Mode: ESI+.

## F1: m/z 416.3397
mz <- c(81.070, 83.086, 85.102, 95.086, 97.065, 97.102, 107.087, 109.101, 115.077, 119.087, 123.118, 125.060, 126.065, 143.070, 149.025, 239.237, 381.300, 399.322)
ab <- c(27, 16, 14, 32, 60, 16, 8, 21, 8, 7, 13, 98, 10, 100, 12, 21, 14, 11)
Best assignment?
Fragments with one fitting formula: 125.060 C7H9O2+, 97.065 C6H9O+, 95.086 C7H11+. No formula scored well. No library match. It comes off at 5.8 min.

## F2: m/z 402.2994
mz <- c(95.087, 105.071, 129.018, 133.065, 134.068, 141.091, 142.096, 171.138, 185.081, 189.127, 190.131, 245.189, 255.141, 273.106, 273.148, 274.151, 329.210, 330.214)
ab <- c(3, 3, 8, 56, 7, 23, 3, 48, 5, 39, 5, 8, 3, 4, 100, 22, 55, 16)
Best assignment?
Candidate ion formulas, none certain: C25H40NO3+ 0.88. If right, neutral C25H39NO3, [M+H]+. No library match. It comes off at 5.7 min.

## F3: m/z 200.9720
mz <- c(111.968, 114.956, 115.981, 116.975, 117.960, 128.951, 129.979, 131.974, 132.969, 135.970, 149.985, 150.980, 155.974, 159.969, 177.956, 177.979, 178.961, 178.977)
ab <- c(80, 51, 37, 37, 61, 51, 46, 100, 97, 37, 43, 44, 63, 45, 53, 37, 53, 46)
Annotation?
Likely inorganic or metal-containing ion. Estimated probability 0.80. It comes off at 7.8 min.

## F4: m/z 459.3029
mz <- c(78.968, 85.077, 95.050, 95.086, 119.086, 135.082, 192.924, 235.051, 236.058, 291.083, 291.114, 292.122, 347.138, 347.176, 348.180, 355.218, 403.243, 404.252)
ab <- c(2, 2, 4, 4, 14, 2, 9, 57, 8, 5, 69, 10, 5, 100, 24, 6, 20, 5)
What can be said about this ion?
Losses from the precursor: C4H8 to 403.243. Likely formula C28H43O3P ([M+H]+, ion C28H44O3P+). Likely class: Benzene and substituted derivatives. Estimated probability 0.89. It comes off at 6.1 min.
Ranked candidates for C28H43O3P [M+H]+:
  bis(2,4-ditert-butylphenyl) hydrogen phosphite, CC(C)(C)c1ccc(OP(O)Oc2ccc(C(C)(C)C)cc2C(C)(C)C)c(C(C)(C)C)c1, p=49%
  bis(3,5-ditert-butylphenyl) hydrogen phosphite, CC(C)(C)c1cc(OP(O)Oc2cc(C(C)(C)C)cc(C(C)(C)C)c2)cc(C(C)(C)C)c1, p=3%
  bis(3,4-ditert-butylphenyl) hydrogen phosphite, CC(C)(C)c1ccc(OP(O)Oc2ccc(C(C)(C)C)c(C(C)(C)C)c2)cc1C(C)(C)C, p=3%
  something else, p=45%

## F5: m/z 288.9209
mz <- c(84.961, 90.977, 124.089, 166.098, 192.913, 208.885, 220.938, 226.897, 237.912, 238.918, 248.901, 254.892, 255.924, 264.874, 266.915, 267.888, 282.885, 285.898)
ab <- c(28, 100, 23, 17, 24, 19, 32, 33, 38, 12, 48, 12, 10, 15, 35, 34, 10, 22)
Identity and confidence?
Likely inorganic or metal-containing ion. Estimated probability 0.80. It comes off at 8.2 min.

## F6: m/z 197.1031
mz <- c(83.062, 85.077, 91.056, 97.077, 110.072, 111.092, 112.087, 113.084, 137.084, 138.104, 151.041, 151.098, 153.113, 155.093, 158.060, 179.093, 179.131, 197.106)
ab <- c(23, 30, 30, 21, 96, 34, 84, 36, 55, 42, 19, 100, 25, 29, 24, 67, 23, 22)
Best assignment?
Losses from the precursor: H2O to 179.093, C2H2O to 155.093, CO2 to 153.113, CH2O2 to 151.098. Main product ions: 151.098 C7H11N4+, 112.087 C5H10N3+, 110.072 C5H8N3+. Likely formula C8H12N4O2 ([M+H]+, ion C8H13N4O2+). Estimated probability 0.83. It comes off at 7.6 min.
Ranked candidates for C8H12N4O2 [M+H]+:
  2-acetamido-3-(1H-imidazol-5-yl)propanamide, CC(=O)NC(Cc1cnc[nH]1)C(N)=O, p=9%
  N-acetyl-2-amino-3-(1H-imidazol-5-yl)propanamide, CC(=O)NC(=O)C(N)Cc1cnc[nH]1, p=6%
  CC(=N)NC(Cc1cnc[nH]1)C(=O)O (in silico), p=3%
  something else, p=82%

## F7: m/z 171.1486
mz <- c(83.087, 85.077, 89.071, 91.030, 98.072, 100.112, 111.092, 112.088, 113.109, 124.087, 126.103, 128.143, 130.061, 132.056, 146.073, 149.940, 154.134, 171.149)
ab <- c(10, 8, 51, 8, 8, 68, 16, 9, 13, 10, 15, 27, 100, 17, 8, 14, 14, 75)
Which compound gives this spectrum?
Losses from the precursor: HNCO to 128.143. Ion formula probably C9H19N2O+. It comes off at 6.0 min.

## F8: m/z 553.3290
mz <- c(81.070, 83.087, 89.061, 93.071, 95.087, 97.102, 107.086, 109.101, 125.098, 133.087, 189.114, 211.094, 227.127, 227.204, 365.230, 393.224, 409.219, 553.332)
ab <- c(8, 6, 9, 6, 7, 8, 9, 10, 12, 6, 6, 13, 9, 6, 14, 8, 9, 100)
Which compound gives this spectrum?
Fragments with one fitting formula: 109.101 C8H13+, 107.086 C8H11+, 97.102 C7H13+. No formula scored well. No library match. It comes off at 5.4 min.

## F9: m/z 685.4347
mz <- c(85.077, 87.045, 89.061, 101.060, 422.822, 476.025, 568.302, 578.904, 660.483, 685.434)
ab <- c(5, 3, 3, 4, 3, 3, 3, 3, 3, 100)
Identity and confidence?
Ion formula C42H63NaO4P+; adduct and structure open. This ion alone may not settle the call. It comes off at 6.2 min.

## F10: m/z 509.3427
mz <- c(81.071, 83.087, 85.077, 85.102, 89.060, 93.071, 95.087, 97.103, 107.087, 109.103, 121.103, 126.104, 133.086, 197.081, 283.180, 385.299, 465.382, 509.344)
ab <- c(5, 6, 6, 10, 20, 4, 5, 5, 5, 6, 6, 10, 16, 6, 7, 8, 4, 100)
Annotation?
Ion formula probably C27H50NaO7+. This ion alone may not settle the call. It comes off at 5.8 min.

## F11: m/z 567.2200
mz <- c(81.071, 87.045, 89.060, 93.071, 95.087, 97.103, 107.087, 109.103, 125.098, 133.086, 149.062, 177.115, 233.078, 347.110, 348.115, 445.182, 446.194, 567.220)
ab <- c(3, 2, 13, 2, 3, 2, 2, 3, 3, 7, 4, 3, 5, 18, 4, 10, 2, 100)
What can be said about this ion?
Likely formula C29H36O10 ([M+Na]+, ion C29H36NaO10+). Estimated probability 0.77. It comes off at 5.4 min.
Ranked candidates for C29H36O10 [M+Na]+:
  10-Deacetylbaccatin III, CC(=O)OC12COC1CC(O)C1(C)C(=O)C(O)C3=C(C)C(O)CC(O)(C(OC(=O)c4ccccc4)C21)C3(C)C, p=45%
  C=C(C)C12OC3(C)OC1C1C(O)C(C)(O)C(O)C4(O)C(O)C(C)=CC4C1(O3)C(C)C2OC(=O)c1ccccc1, p=7%
  something else, p=48%

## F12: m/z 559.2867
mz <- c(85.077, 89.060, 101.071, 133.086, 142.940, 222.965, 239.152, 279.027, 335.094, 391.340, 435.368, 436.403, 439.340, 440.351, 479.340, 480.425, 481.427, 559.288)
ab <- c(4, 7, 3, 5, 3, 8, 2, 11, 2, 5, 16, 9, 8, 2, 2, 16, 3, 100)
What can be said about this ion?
Fragments with one fitting formula: 101.071 C4H9N2O+, 89.060 C4H9O2+, 85.077 C4H9N2+. No formula scored well. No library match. It comes off at 6.1 min.

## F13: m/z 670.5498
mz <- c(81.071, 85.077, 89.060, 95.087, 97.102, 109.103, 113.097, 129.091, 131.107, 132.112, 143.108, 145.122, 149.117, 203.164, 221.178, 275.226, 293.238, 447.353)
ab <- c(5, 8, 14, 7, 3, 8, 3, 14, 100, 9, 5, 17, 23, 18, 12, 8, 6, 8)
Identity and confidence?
Fragments with one fitting formula: 149.117 C7H17O3+, 89.060 C4H9O2+. No formula scored well. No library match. It comes off at 5.9 min.

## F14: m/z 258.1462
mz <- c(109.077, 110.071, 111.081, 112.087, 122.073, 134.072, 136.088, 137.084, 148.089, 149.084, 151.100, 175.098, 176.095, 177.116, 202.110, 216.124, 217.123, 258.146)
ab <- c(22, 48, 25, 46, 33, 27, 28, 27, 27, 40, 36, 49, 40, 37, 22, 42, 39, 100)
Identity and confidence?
Ion formula probably C12H16N7+. This ion alone may not settle the call. It comes off at 6.9 min.

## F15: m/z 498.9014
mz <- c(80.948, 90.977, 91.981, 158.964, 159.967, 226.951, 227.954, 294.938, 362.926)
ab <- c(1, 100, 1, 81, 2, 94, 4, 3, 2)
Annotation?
Reads as salt cluster ion (C7H3O10F6Na6+). Estimated probability 0.96. It comes off at 7.7 min.

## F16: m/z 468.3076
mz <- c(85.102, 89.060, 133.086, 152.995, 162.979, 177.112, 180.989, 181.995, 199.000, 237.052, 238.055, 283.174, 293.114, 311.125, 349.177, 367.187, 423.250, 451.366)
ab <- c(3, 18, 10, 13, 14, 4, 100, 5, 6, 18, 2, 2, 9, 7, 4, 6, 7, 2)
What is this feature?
Likely formula C22H43O7P ([M+NH4]+, ion C22H47NO7P+). Estimated probability 0.74. It comes off at 5.6 min.

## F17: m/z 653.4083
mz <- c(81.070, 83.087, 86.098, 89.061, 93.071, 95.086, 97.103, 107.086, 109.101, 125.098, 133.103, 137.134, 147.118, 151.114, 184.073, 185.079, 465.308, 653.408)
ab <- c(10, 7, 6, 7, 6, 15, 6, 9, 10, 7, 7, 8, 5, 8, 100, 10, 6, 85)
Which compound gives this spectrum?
Fragments with one fitting formula: 109.101 C8H13+, 95.086 C7H11+, 81.070 C6H9+. No formula scored well. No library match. It comes off at 5.4 min.

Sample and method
Source given for the study: drinking fountain
Acquired on: Q Exactive
Preparation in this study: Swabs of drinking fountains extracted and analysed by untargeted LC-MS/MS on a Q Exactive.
Setting: public drinking fountain
Material: drinking fountain swab
Study: Wide MS Course Human Habitat Group 5
Accession: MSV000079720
